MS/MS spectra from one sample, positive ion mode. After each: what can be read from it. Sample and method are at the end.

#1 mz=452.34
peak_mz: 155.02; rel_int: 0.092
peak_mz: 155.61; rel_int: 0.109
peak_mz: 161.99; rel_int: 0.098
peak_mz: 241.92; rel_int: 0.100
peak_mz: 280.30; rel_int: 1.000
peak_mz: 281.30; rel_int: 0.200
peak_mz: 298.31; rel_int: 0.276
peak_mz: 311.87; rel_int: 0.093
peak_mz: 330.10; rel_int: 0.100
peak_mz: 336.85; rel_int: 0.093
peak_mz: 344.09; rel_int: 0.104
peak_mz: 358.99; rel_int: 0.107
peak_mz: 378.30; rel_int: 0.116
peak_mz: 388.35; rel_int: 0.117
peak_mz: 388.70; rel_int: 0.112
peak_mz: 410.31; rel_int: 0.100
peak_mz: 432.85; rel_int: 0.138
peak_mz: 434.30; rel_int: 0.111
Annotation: Ion formula probably C26H46NO5+. This spectrum alone may not be enough to confirm it. Retention time: 6.7 min.

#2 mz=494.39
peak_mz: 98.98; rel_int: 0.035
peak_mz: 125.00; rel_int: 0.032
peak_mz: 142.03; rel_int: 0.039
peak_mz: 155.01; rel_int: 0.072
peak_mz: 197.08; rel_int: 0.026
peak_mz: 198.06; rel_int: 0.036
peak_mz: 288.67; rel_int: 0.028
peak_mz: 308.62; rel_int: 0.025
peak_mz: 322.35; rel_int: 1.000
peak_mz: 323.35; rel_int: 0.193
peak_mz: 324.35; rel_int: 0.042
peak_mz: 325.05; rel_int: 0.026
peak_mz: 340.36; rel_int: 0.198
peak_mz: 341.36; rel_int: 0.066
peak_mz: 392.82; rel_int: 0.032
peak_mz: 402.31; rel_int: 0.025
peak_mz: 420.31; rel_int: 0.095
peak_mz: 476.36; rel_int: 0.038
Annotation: Ion formula probably C29H52NO5+. This spectrum alone may not be enough to confirm it. Retention time: 7.7 min.

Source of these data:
Organisms in the study include: Acropora yongei, Pocillopora damicornis, Bryopsis, Halimeda
Mass spectrometer: maXis
Method: maXis instrument
Data set: coral-algae laboratory interaction experiments
